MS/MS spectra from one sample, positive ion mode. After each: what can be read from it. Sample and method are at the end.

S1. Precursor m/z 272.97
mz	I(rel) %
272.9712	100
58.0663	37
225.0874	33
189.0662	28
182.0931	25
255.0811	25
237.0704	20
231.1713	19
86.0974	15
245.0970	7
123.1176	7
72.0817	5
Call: Fragments with one fitting formula: 72.0817 C4H10N+. RT 292 s.

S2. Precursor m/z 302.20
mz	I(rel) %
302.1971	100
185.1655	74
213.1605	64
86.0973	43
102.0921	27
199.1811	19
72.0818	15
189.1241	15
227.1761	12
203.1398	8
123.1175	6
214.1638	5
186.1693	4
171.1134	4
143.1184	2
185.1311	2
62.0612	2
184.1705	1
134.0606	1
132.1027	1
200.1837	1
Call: Fragments with one fitting formula: 123.1175 C9H15+, 102.0921 C5H12NO+, 86.0973 C5H12N+, 72.0818 C4H10N+. RT 293 s.

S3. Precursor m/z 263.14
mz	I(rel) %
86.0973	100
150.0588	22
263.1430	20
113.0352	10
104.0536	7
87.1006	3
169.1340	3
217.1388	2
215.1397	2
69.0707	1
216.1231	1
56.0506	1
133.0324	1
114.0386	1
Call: Fragments with one fitting formula: 113.0352 C4H5N2O2+, 86.0973 C5H12N+. RT 296 s.

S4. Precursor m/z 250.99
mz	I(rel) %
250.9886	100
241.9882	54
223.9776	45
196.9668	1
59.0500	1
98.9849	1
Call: Likely inorganic or metal-containing ion. Estimated probability 0.80. RT 296 s.

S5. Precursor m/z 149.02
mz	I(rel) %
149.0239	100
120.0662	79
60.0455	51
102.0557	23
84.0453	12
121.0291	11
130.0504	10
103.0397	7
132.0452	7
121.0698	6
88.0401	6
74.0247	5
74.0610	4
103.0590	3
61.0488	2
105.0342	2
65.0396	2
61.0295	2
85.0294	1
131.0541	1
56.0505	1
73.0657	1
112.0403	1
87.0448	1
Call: Fragments with one fitting formula: 74.0247 C2H4NO2+. RT 296 s.

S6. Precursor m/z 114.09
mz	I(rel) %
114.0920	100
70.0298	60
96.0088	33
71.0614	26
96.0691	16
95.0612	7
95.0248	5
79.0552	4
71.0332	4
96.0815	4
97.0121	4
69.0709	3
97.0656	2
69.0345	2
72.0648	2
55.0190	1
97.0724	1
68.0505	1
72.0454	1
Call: Fragments with one fitting formula: 71.0614 C3H7N2+. RT 300 s.

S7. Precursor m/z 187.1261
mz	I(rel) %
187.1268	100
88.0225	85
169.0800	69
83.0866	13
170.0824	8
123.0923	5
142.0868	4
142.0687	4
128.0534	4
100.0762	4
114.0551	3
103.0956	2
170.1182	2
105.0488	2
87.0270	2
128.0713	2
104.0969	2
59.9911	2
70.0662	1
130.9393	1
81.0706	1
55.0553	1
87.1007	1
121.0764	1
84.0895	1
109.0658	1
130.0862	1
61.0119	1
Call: Fragments with one fitting formula: 83.0866 C6H11+. RT 300 s.

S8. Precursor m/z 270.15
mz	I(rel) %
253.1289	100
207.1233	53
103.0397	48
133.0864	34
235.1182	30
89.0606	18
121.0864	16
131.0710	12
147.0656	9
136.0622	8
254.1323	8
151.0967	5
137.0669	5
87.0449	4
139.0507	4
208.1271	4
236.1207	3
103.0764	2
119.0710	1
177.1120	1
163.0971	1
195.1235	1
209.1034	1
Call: Fragments with one fitting formula: 121.0864 C5H13O3+, 89.0606 C4H9O2+. RT 301 s.

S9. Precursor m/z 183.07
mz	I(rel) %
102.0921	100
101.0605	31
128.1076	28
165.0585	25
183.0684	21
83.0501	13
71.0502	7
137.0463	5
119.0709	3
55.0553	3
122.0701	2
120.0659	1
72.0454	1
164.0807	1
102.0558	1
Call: Not annotated. RT 304 s.

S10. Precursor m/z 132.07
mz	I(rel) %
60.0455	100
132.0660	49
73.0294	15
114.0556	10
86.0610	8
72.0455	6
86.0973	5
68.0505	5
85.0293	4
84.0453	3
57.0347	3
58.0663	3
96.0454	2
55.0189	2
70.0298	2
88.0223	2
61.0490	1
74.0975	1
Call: Unknown. RT 305 s.

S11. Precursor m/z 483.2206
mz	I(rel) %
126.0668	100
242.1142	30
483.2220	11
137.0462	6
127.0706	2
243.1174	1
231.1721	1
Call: Fragments with one fitting formula: 126.0668 C5H8N3O+. RT 305 s.

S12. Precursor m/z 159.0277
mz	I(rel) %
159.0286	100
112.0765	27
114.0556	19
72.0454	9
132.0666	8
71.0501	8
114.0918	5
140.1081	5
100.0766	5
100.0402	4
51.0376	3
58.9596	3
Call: Unknown. RT 308 s.

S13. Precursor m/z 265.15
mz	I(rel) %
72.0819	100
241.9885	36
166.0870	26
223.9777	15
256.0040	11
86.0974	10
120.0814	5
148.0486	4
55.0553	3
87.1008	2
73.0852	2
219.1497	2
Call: Fragments with one fitting formula: 120.0814 C8H10N+, 86.0974 C5H12N+, 72.0819 C4H10N+. RT 311 s.

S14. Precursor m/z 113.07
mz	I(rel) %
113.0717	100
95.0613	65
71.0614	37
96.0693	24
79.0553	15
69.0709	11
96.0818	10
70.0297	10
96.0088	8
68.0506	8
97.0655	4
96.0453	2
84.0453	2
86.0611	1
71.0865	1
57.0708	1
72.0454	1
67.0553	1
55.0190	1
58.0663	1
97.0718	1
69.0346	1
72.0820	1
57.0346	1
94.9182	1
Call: Fragments with one fitting formula: 95.0613 C5H7N2+, 71.0614 C3H7N2+, 70.0297 C3H4NO+, 69.0709 C5H9+. RT 312 s.

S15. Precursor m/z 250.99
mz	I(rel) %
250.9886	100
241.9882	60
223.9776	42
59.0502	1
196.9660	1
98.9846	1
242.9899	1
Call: Likely inorganic or metal-containing ion. Estimated probability 0.80. RT 317 s.

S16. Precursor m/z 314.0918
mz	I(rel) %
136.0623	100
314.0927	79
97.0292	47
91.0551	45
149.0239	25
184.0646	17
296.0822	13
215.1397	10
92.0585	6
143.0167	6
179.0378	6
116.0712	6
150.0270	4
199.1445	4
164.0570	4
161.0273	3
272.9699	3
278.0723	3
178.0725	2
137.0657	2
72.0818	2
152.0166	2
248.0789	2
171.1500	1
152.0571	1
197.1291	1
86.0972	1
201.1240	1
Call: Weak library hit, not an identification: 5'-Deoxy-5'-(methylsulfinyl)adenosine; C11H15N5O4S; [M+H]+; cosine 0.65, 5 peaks. Fragments with one fitting formula: 116.0712 C5H10NO2+, 97.0292 C5H5O2+, 91.0551 C7H7+. RT 318 s.

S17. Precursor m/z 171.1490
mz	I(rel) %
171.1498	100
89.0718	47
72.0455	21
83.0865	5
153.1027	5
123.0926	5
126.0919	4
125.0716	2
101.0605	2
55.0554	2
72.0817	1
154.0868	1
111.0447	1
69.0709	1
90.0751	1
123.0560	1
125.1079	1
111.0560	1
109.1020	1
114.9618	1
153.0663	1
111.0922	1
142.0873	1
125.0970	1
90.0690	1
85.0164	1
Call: Fragments with one fitting formula: 126.0919 C7H12NO+, 89.0718 C3H9N2O+, 83.0865 C6H11+, 72.0455 C3H6NO+. RT 323 s.

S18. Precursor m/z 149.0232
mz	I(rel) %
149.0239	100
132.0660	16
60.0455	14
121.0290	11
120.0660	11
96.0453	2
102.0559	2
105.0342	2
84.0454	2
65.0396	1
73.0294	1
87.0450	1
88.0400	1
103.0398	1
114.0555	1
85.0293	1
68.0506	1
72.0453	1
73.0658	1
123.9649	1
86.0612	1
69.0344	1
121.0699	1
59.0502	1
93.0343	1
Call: Fragments with one fitting formula: 114.0555 C5H8NO2+, 102.0559 C4H8NO2+, 88.0400 C3H6NO2+, 87.0450 C4H7O2+, 84.0454 C4H6NO+, 73.0294 C3H5O2+, 65.0396 C5H5+, 60.0455 C2H6NO+. RT 328 s.

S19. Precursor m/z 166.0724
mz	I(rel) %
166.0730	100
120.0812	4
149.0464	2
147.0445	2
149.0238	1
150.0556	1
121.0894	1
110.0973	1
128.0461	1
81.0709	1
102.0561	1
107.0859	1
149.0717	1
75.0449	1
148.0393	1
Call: Fragments with one fitting formula: 120.0812 C8H10N+, 102.0561 C4H8NO2+, 75.0449 C3H7O2+. RT 331 s.

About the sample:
Species: Avena barbata
MS platform: Q Exactive
Preparation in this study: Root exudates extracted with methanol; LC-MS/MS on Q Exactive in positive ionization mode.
Method: positive mode, MS/MS, Q Exactive
Material: root exudate
Extract: methanol
Time: 9 weeks
Setting: hydroponic culture
Data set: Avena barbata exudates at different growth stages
